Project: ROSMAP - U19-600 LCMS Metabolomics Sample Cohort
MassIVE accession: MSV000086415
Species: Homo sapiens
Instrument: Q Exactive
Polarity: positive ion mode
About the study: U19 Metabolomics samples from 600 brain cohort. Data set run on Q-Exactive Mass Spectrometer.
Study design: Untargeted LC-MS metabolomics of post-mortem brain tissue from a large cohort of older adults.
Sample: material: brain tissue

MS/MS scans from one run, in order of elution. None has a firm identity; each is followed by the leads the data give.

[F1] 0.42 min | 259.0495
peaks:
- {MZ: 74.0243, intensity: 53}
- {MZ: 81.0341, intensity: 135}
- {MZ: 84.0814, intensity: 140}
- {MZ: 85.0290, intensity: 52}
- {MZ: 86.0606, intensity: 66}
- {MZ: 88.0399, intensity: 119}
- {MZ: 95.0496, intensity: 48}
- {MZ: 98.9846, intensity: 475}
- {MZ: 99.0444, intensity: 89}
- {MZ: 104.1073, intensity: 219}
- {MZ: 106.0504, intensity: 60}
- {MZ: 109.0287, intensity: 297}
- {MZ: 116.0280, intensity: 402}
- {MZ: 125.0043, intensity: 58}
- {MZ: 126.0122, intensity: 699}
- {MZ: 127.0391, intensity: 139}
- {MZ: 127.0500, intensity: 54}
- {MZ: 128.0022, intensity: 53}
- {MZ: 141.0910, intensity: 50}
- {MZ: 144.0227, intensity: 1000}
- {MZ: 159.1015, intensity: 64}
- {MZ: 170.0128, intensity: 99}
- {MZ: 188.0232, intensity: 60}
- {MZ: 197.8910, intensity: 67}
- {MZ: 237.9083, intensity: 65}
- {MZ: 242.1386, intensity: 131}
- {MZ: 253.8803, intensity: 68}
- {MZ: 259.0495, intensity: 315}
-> Likely formula C8H10N4O4S ([M+H]+, ion C8H11N4O4S+). A better scan would help confirm this. Confidence 0.89.
Chance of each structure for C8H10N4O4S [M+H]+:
- CON=C(C(=O)NCC(=O)O)c1csc(N)n1 (in silico) 16%
- Nc1nc(C(C=O)=NOCC(N)C(=O)O)cs1 3%
- something else 81%
Peak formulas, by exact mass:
- 259.0495 = C8H11N4O4S+ (precursor)
- 144.0227 = C4H6N3OS+
- 128.0022 = CH6NO4S+
- 127.0500 = C5H7N2O2+
- 127.0391 = C6H7O3+
- 126.0122 = C4H4N3S+
- 116.0280 = C3H6N3S+
- 109.0287 = C6H5O2+
- 106.0504 = C3H8NO3+
- 99.0444 = C5H7O2+
- 95.0496 = C6H7O+
- 88.0399 = C3H6NO2+
- 86.0606 = C4H8NO+
- 85.0290 = C4H5O2+
- 84.0814 = C5H10N+
- 81.0341 = C5H5O+
- 74.0243 = C2H4NO2+

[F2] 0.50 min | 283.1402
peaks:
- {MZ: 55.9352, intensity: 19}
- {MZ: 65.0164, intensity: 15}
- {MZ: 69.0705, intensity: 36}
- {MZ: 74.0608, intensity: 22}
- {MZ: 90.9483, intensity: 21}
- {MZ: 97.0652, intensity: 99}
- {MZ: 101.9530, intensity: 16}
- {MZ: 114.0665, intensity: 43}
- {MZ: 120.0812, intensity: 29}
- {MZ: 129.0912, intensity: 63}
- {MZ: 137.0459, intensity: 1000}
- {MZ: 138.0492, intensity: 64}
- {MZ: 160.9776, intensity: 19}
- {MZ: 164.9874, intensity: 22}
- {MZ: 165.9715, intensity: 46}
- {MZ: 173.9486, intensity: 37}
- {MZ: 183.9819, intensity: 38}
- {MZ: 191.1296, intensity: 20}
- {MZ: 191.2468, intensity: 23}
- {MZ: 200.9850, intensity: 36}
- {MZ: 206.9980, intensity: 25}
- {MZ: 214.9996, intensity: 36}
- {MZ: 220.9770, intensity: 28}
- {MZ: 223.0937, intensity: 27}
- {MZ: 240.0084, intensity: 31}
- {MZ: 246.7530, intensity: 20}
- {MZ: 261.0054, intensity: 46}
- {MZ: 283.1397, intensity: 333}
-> Tentative composition C12H19N4O4+. A better scan would help confirm this. Confidence 0.79.
Peak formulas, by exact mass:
- 283.1397 = C12H19N4O4+ (precursor)
- 137.0459 = C5H5N4O+
- 129.0912 = C7H13O2+
- 114.0665 = C4H8N3O+
- 97.0652 = C6H9O+

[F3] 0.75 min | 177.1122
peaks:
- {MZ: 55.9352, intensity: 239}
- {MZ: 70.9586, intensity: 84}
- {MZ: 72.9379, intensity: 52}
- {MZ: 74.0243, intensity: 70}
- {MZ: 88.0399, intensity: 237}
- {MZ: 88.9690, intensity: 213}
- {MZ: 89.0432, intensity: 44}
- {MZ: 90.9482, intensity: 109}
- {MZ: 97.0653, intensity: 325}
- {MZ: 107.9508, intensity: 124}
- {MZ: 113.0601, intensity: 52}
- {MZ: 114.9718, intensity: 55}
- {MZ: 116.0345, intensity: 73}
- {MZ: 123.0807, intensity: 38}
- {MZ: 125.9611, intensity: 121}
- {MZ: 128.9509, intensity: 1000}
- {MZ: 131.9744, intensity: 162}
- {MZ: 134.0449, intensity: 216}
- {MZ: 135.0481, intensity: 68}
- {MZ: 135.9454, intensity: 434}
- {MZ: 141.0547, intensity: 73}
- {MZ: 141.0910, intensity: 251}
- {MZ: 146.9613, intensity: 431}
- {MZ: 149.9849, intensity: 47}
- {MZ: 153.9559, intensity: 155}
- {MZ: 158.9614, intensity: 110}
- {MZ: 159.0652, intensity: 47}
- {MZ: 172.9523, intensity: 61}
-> Likely formula C8H16O4 ([M+H]+, ion C8H17O4+). Some main peaks are unassigned, so the spectrum may be mixed.

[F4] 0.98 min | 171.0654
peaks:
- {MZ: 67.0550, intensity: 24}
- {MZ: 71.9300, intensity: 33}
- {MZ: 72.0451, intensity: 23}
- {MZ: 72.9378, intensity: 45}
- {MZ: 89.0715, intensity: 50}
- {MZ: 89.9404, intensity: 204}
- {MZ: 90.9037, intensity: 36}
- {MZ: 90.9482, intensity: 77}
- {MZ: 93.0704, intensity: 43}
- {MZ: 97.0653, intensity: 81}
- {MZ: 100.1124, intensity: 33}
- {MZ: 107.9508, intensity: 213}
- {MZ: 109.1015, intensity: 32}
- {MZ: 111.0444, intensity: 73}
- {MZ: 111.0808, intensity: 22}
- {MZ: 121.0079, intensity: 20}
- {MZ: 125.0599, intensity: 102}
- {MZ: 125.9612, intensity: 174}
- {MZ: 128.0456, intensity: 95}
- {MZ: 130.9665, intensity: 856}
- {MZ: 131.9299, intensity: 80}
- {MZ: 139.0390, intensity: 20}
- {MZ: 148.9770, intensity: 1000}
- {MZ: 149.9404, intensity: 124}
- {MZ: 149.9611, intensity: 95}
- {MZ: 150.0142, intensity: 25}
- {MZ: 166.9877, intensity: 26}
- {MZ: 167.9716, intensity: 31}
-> Likely formula C8H10O4 ([M+H]+, ion C8H11O4+). Some main peaks are unassigned, so the spectrum may be mixed.

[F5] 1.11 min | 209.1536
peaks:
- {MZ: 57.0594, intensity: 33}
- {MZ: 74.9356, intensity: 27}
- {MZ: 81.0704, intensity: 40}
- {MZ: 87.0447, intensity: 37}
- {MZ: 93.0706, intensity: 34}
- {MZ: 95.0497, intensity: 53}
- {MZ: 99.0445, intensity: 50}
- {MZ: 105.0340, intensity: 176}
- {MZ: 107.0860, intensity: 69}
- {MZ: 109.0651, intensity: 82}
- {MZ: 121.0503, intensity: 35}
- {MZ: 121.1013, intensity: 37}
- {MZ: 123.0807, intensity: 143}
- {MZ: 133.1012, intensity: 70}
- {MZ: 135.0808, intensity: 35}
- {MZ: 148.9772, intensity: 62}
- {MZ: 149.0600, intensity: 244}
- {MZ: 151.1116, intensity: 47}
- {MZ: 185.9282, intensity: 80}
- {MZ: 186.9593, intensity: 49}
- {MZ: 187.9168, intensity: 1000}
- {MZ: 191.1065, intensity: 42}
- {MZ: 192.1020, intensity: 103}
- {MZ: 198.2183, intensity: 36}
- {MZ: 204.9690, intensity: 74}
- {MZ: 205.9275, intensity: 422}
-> Likely formula C13H20O2 ([M+H]+, ion C13H21O2+). Some main peaks are unassigned, so the spectrum may be mixed.

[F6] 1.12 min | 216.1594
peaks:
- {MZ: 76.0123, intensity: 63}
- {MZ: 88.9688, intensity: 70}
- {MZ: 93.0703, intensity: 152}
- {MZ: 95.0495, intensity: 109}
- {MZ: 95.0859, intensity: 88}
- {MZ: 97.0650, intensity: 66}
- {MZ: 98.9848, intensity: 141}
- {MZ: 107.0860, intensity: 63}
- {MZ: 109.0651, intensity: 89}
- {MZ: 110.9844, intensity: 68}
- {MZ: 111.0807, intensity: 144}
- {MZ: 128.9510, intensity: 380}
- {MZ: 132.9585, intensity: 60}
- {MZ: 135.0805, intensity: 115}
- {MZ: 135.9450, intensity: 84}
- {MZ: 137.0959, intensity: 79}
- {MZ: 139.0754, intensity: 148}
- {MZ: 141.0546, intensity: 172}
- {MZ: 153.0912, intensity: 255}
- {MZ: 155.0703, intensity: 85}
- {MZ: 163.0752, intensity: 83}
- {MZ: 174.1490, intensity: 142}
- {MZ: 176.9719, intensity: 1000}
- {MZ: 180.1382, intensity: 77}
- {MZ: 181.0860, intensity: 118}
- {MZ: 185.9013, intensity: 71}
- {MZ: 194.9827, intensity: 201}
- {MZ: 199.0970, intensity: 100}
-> Tentative composition C11H22NO3+. Some main peaks are unassigned, so the spectrum may be mixed.

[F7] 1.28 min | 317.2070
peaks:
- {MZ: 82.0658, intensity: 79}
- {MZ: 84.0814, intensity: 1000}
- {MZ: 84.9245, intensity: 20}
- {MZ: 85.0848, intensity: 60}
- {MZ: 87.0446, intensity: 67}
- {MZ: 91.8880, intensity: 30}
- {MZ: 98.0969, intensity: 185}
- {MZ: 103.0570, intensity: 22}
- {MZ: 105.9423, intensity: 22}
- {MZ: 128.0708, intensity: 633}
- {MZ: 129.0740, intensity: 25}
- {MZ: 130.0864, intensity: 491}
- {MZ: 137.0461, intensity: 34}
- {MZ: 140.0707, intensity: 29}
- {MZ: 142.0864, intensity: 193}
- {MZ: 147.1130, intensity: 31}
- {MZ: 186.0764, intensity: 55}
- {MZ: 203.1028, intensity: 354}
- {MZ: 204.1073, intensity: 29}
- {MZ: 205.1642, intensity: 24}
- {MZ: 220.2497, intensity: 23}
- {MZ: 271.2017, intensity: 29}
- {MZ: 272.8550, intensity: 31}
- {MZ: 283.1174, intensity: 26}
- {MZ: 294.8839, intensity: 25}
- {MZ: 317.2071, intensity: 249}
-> Likely formula C15H28N2O5 ([M+H]+, ion C15H29N2O5+). Confidence 0.87.
Peak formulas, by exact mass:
- 317.2071 = C15H29N2O5+ (precursor)
- 203.1028 = C8H15N2O4+
- 186.0764 = C8H12NO4+
- 142.0864 = C7H12NO2+
- 130.0864 = C6H12NO2+
- 128.0708 = C6H10NO2+
- 98.0969 = C6H12N+
- 87.0446 = C4H7O2+
- 84.0814 = C5H10N+
- 82.0658 = C5H8N+

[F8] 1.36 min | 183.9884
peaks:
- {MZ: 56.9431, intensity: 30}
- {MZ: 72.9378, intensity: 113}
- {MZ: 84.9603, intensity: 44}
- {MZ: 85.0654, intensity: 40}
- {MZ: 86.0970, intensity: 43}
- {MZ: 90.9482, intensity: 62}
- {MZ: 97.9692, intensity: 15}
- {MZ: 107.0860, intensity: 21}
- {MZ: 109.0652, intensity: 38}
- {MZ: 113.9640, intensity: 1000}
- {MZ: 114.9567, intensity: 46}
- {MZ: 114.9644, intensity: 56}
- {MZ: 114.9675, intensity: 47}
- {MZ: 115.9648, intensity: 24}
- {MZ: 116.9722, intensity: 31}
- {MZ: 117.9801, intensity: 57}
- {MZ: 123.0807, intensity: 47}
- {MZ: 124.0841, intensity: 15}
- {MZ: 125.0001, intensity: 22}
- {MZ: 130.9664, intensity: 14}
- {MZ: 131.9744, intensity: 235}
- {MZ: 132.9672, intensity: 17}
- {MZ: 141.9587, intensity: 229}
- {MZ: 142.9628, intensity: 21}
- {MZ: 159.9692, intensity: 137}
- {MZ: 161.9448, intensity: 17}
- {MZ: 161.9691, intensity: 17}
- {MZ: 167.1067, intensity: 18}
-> Likely inorganic or metal-containing ion. Confidence 0.80.

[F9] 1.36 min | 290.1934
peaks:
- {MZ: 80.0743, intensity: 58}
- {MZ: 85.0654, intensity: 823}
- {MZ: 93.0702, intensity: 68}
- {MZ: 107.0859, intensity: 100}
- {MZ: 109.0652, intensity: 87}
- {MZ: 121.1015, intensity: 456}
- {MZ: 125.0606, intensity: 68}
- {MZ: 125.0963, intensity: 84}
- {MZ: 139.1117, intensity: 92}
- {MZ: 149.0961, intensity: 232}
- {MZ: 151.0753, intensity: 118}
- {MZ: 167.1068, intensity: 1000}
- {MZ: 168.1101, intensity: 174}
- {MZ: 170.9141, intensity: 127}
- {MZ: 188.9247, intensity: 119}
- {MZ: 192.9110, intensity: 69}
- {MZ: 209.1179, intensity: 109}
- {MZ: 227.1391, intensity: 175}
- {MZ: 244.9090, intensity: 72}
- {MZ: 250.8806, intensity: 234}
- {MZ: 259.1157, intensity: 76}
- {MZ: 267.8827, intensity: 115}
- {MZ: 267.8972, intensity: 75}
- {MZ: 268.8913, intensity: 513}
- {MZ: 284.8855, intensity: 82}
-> Low-mass fragments fit 121.1015 C9H13+, 107.0859 C8H11+, 93.0702 C7H9+, 85.0654 C5H9O+. No formula scored well. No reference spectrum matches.

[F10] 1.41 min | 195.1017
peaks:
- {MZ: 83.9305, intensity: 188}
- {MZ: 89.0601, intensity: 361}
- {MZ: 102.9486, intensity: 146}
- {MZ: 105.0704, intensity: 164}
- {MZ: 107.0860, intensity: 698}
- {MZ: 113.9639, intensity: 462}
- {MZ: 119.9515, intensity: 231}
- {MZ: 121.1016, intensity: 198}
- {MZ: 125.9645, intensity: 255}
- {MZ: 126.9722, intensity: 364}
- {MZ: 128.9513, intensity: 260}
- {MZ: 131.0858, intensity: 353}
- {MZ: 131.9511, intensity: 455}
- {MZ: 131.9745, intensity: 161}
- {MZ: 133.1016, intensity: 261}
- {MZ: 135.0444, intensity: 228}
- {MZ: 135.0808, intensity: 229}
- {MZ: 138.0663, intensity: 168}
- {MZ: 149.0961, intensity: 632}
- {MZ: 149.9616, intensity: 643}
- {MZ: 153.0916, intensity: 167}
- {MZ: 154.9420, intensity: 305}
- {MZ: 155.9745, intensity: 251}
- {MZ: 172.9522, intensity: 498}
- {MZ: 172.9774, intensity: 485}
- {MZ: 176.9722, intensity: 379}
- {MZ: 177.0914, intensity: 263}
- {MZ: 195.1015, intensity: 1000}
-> Likely formula C11H14O3 ([M+H]+, ion C11H15O3+).

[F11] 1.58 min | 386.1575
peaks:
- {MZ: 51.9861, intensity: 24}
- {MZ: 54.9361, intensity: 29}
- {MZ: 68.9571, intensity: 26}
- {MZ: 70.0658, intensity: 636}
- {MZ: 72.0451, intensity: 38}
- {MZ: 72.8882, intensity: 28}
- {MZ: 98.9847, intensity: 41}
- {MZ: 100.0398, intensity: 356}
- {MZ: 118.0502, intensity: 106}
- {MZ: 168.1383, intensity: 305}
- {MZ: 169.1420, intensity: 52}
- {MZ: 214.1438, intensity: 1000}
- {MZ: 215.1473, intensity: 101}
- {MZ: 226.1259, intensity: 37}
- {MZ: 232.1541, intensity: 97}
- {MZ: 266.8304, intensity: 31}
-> Likely formula C14H28NO9P ([M+H]+, ion C14H29NO9P+). Confidence 0.77.
Chance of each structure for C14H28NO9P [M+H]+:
- CCCCCCCC(=O)NC(COP(=O)(O)OCC(O)CO)C(=O)O (in silico) 15%
- something else 85%
Peak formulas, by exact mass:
- 232.1541 = C11H22NO4+
- 214.1438 = C11H20NO3+
- 168.1383 = C10H18NO+
- 118.0502 = C4H8NO3+
- 100.0398 = C4H6NO2+
- 98.9847 = H4O4P+
- 70.0658 = C4H8N+

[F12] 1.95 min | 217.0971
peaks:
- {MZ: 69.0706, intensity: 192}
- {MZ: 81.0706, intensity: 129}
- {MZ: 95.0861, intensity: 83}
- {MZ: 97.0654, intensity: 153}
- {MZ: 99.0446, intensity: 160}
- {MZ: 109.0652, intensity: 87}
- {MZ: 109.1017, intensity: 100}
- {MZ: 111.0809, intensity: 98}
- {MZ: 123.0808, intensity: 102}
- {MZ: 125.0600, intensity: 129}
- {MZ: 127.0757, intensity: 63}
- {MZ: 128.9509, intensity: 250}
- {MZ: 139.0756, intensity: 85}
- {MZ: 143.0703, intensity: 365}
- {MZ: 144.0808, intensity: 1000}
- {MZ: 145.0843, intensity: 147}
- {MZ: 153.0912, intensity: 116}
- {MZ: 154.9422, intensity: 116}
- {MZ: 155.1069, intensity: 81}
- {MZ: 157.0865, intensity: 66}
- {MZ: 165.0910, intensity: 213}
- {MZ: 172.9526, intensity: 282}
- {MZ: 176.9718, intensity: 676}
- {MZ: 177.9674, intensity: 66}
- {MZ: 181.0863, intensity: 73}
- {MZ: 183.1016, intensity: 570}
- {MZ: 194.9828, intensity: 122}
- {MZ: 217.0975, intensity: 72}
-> Tentative composition C12H13N2O2+. Some main peaks are unassigned, so the spectrum may be mixed.

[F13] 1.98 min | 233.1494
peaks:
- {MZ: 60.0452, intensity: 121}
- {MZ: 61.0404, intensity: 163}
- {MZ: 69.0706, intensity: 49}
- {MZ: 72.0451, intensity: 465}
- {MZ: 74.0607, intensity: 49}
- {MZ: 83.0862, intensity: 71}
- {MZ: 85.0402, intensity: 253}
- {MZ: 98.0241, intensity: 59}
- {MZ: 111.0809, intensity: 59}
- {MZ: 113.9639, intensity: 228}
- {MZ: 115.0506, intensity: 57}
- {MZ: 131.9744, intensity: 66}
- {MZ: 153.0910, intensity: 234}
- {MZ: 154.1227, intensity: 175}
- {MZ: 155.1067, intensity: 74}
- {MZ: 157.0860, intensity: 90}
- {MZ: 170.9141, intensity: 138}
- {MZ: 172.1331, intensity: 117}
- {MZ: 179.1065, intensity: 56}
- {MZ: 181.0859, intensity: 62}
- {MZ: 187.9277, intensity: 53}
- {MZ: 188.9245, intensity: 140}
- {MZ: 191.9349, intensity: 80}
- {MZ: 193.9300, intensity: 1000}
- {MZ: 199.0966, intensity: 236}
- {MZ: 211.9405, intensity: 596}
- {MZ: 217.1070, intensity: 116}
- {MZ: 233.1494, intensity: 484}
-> Tentative composition C10H21N2O4+. Another ion of the same compound would help confirm this. Some main peaks are unassigned, so the spectrum may be mixed.

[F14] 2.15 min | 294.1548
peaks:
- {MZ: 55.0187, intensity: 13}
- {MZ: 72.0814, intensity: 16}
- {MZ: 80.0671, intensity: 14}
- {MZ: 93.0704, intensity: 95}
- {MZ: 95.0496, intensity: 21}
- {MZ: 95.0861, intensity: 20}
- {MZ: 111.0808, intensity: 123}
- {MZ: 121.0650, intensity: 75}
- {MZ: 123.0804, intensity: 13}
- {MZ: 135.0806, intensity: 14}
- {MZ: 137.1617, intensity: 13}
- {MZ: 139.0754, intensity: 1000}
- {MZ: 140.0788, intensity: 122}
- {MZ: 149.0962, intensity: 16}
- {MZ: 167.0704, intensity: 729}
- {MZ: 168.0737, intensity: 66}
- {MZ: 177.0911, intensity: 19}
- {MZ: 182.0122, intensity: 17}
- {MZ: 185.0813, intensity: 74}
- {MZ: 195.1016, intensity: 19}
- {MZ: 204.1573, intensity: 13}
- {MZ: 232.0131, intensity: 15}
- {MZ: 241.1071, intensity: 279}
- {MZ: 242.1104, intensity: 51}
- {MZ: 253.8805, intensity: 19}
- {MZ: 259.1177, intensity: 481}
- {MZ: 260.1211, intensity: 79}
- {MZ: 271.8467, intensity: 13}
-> Tentatively the lipid MG 9:2;O3 (C12H20O7, [M+NH4]+). Confidence 0.51.
Peak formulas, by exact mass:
- 259.1177 = C12H19O6+ loss of H2O + NH3
- 241.1071 = C12H17O5+ loss of 2 H2O + NH3
- 185.0813 = C9H13O4+
- 167.0704 = C9H11O3+
- 139.0754 = C8H11O2+
- 121.0650 = C8H9O+
- 111.0808 = C7H11O+
- 93.0704 = C7H9+

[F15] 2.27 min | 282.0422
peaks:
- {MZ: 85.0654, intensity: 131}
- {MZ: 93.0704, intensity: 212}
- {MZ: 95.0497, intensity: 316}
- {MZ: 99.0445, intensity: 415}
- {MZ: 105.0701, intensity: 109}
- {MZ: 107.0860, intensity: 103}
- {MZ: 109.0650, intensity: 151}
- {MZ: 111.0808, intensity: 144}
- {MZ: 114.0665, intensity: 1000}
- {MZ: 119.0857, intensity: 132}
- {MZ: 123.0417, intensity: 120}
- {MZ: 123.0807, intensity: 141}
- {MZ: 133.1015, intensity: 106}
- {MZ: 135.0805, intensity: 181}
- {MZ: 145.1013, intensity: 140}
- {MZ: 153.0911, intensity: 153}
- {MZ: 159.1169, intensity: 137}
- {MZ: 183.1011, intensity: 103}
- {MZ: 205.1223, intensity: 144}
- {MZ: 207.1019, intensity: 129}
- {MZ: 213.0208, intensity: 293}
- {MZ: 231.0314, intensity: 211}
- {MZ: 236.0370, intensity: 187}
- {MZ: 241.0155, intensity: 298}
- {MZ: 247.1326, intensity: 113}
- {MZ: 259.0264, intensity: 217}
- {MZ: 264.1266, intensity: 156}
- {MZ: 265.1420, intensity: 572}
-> Neutral losses: CH2O2 to 236.0370. Low-mass fragments fit 135.0805 C9H11O+, 123.0807 C8H11O+, 119.0857 C9H11+, 109.0650 C7H9O+, 107.0860 C8H11+, 105.0701 C8H9+, 99.0445 C5H7O2+, 95.0497 C6H7O+, 93.0704 C7H9+, 85.0654 C5H9O+. No formula scored well. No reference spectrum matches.
